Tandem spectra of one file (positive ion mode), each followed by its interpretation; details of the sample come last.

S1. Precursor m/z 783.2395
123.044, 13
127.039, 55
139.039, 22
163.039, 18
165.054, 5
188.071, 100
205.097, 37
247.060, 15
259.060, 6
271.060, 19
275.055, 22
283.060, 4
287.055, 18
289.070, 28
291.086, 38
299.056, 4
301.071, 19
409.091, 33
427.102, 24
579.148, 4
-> Tentative composition C41H39N2O14+. Estimated probability 0.68. RT = 3.4 min.
Fragment ions: 123.044 C7H7O2+; 127.039 C6H7O3+; 139.039 C7H7O3+; 163.039 C9H7O3+; 165.054 C9H9O3+; 188.071 C11H10NO2+; 205.097 C11H13N2O2+; 247.060 C13H11O5+; 259.060 C14H11O5+; 271.060 C15H11O5+; 275.055 C14H11O6+; 283.060 C16H11O5+; 287.055 C15H11O6+; 289.070 C15H13O6+; 291.086 C15H15O6+; 299.056 C16H11O6+; 301.071 C16H13O6+; 409.091 C22H17O8+; 427.102 C22H19O9+

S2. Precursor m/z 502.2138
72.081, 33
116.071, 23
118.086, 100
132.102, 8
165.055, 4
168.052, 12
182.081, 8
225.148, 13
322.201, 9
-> Ranked ion formulas (unconfirmed): C19H36NO14+ (88% of fragment height). Assuming C19H36NO14+: fragment formulas: 322.201 C18H28NO4+, 225.148 C13H21O3+, 182.081 C9H12NO3+, 165.055 C9H9O3+, 132.102 C6H14NO2+, 118.086 C5H12NO2+, 116.071 C5H10NO2+, 72.081 C4H10N+. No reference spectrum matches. RT = 1.9 min

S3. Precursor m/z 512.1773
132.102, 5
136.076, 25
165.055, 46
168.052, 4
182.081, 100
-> Tentative composition C23H30NO12+. Estimated probability 0.64. RT = 2.3 min.
Fragment ions: 132.102 C6H14NO2+; 136.076 C8H10NO+; 165.055 C9H9O3+; 182.081 C9H12NO3+
Candidates for C23H29NO12 [M+H]+, with the chance of each: 0.11 COc1cc(OC)cc(C(=O)NC2C(OC(C)=O)C(COC(C)=O)OC(OC(C)=O)C2OC(C)=O)c1; 0.89 other

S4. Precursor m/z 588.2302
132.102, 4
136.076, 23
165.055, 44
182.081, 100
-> Ranked ion formulas (unconfirmed): C26H38NO14+ (100% of fragment height). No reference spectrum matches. RT = 2.3 min

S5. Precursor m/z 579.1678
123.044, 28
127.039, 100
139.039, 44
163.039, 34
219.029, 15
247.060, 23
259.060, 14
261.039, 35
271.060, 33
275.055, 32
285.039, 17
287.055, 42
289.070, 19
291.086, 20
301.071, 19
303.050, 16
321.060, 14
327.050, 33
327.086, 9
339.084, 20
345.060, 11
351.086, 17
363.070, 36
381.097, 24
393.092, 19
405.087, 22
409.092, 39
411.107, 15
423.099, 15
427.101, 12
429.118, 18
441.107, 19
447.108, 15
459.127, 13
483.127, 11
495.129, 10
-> Tentative composition C27H31O14+. A better scan would help confirm this. Estimated probability 0.70. RT = 3.7 min.
Fragment ions: 123.044 C7H7O2+; 127.039 C6H7O3+; 139.039 C7H7O3+; 163.039 C9H7O3+; 219.029 C11H7O5+; 247.060 C13H11O5+; 259.060 C14H11O5+; 261.039 C13H9O6+; 271.060 C15H11O5+; 275.055 C14H11O6+; 285.039 C15H9O6+; 287.055 C15H11O6+; 289.070 C15H13O6+; 291.086 C15H15O6+; 301.071 C16H13O6+; 303.050 C15H11O7+; 321.060 C15H13O8+; 327.050 C17H11O7+; 327.086 C18H15O6+; 345.060 C17H13O8+; 351.086 C20H15O6+; 363.070 C17H15O9+; 381.097 C21H17O7+; 411.107 C22H19O8+; 427.101 C22H19O9+; 429.118 C22H21O9+; 447.108 C25H19O8+; 459.127 C23H23O10+; 483.127 C25H23O10+; 495.129 C26H23O10+

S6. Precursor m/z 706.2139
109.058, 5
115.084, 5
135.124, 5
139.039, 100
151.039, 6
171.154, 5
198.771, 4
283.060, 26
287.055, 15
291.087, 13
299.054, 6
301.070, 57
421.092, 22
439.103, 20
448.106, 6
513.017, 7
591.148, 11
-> Tentative composition C36H36NO14+. Estimated probability 0.51. RT = 2.0 min.
Fragment ions: 139.039 C7H7O3+; 151.039 C8H7O3+; 283.060 C16H11O5+; 287.055 C15H11O6+; 291.087 C15H15O6+; 299.054 C16H11O6+; 301.070 C16H13O6+; 421.092 C23H17O8+; 439.103 C23H19O9+; 448.106 C17H22NO13+; 591.148 C31H27O12+

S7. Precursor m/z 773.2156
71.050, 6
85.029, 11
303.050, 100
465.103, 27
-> C33H41O21+; most likely C33H40O21 as [M+H]+. No structure assigned. Likely class: Flavonoids. Estimated probability 1.00. RT = 1.9 min.
Fragment ions: 71.050 C4H7O+; 85.029 C4H5O2+; 303.050 C15H11O7+; 465.103 C21H21O12+
Candidates for C33H40O21 [M+H]+, with the chance of each: 0.08 CC1OC(OC2C(Oc3c(-c4ccc(O)c(O)c4)oc4cc(OC5OC(CO)C(O)C(O)C5O)cc(O)c4c3=O)OC(CO)C(O)C2O)C(O)C(O)C1O; 0.04 CC1OC(OCC2OC(Oc3c(-c4ccc(O)cc4)oc4cc(O)c(OC5OC(CO)C(O)C(O)C5O)c(O)c4c3=O)C(O)C(O)C2O)C(O)C(O)C1O; 0.03 CC1OC(OCC2OC(Oc3cc(O)c4c(=O)c(OC5OC(CO)C(O)C(O)C5O)c(-c5ccc(O)c(O)c5)oc4c3)C(O)C(O)C2O)C(O)C(O)C1O; 0.85 other

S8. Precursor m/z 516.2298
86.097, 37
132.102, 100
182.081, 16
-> Tentative composition C20H38NO14+. Estimated probability 0.82. RT = 2.3 min.
Fragment ions: 86.097 C5H12N+; 132.102 C6H14NO2+; 182.081 C9H12NO3+

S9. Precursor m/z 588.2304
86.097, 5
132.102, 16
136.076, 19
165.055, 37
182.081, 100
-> By mass alone: 86.097 C5H12N+. Ranked ion formulas (unconfirmed): C26H38NO14+ (96% of fragment height). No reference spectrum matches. RT = 1.9 min

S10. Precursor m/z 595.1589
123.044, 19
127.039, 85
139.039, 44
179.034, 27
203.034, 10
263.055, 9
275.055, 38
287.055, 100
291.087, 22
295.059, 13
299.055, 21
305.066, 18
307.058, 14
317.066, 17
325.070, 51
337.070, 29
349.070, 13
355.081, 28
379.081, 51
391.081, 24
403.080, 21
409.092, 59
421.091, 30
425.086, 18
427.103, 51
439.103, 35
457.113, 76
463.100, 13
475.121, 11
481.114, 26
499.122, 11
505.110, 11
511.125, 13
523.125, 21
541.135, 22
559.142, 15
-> Tentative composition C25H32NaO15+. A better scan would help confirm this. Estimated probability 0.73. RT = 3.3 min.
Fragment ions: 123.044 C7H7O2+; 127.039 C6H7O3+; 139.039 C7H7O3+; 179.034 C9H7O4+; 203.034 C11H7O4+; 263.055 C13H11O6+; 275.055 C14H11O6+; 287.055 C15H11O6+; 291.087 C15H15O6+; 299.055 C16H11O6+; 305.066 C15H13O7+; 317.066 C16H13O7+; 337.070 C17H14NaO6+; 355.081 C17H16NaO7+; 391.081 C22H15O7+; 409.092 C22H17O8+; 421.091 C23H17O8+; 425.086 C22H17O9+; 439.103 C23H19O9+
Candidates for C25H32O15 [M+Na]+, with the chance of each: 0.12 COc1cc(-c2c(C)cc(OC3OC(CO)C(O)C(O)C3O)cc2OC2OC(CO)C(O)C(O)C2O)oc(=O)c1; 0.88 other

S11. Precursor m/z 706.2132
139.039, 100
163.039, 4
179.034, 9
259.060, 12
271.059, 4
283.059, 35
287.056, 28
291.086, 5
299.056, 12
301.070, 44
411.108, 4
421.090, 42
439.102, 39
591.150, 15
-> Tentative composition C36H36NO14+. Estimated probability 0.51. RT = 3.6 min.
Fragment ions: 139.039 C7H7O3+; 163.039 C9H7O3+; 179.034 C9H7O4+; 259.060 C14H11O5+; 271.059 C15H11O5+; 283.059 C16H11O5+; 287.056 C15H11O6+; 291.086 C15H15O6+; 299.056 C16H11O6+; 301.070 C16H13O6+; 411.108 C22H19O8+; 421.090 C23H17O8+; 439.102 C23H19O9+; 591.150 C31H27O12+

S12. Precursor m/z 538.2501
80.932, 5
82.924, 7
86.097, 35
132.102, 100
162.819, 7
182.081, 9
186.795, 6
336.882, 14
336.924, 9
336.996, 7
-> Tentative composition C23H40NO13+. A better scan would help confirm this. Estimated probability 0.76. RT = 2.3 min.
Fragment ions: 86.097 C5H12N+; 132.102 C6H14NO2+; 182.081 C9H12NO3+

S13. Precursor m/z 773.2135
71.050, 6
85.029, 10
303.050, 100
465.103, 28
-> C33H41O21+; most likely C33H40O21 as [M+H]+. No structure assigned. Likely class: Flavonoids. Estimated probability 1.00. RT = 3.5 min.
Fragment ions: 71.050 C4H7O+; 85.029 C4H5O2+; 303.050 C15H11O7+; 465.103 C21H21O12+
Candidates for C33H40O21 [M+H]+, with the chance of each: 0.08 CC1OC(OC2C(Oc3c(-c4ccc(O)c(O)c4)oc4cc(OC5OC(CO)C(O)C(O)C5O)cc(O)c4c3=O)OC(CO)C(O)C2O)C(O)C(O)C1O; 0.04 CC1OC(OCC2OC(Oc3c(-c4ccc(O)cc4)oc4cc(O)c(OC5OC(CO)C(O)C(O)C5O)c(O)c4c3=O)C(O)C(O)C2O)C(O)C(O)C1O; 0.03 CC1OC(OCC2OC(Oc3cc(O)c4c(=O)c(OC5OC(CO)C(O)C(O)C5O)c(-c5ccc(O)c(O)c5)oc4c3)C(O)C(O)C2O)C(O)C(O)C1O; 0.85 other

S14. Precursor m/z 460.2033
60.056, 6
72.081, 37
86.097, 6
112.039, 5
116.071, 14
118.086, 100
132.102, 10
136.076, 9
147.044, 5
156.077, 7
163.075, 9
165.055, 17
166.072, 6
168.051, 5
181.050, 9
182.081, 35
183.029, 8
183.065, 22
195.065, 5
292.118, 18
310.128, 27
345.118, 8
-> By mass alone: 118.086 C5H12NO2+, 116.071 C5H10NO2+, 112.039 C5H6NO2+, 86.097 C5H12N+, 72.081 C4H10N+. No confident formula. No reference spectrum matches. RT = 1.9 min

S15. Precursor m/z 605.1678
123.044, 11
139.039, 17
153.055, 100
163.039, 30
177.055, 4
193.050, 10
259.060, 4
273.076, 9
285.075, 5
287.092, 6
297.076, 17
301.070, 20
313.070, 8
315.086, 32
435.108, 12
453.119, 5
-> C32H29O12+; most likely C32H28O12 as [M+H]+. No structure assigned. Likely class: Flavonoids. Estimated probability 0.90. RT = 1.9 min.
Fragment ions: 123.044 C7H7O2+; 139.039 C7H7O3+; 153.055 C8H9O3+; 163.039 C9H7O3+; 177.055 C10H9O3+; 193.050 C10H9O4+; 259.060 C14H11O5+; 273.076 C15H13O5+; 285.075 C16H13O5+; 287.092 C16H15O5+; 297.076 C17H13O5+; 301.070 C16H13O6+; 313.070 C17H13O6+; 315.086 C17H15O6+; 435.108 C24H19O8+; 453.119 C24H21O9+

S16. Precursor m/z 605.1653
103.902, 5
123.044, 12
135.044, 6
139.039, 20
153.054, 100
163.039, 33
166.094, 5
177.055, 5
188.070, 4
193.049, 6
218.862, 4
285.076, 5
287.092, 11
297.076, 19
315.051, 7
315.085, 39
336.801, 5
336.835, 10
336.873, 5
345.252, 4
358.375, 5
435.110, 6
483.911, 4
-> C32H29O12+; most likely C32H28O12 as [M+H]+. No structure assigned. Estimated probability 0.85. RT = 3.4 min.
Fragment ions: 123.044 C7H7O2+; 135.044 C8H7O2+; 139.039 C7H7O3+; 153.054 C8H9O3+; 163.039 C9H7O3+; 177.055 C10H9O3+; 193.049 C10H9O4+; 285.076 C16H13O5+; 287.092 C16H15O5+; 297.076 C17H13O5+; 315.051 C16H11O7+; 315.085 C17H15O6+; 435.110 C24H19O8+

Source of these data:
Species: Glycyrrhiza lepidota
MS platform: Orbitrap Fusion
Setting: botanical garden, adult live plants
Project: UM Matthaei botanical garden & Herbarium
Keywords: Plant peptides
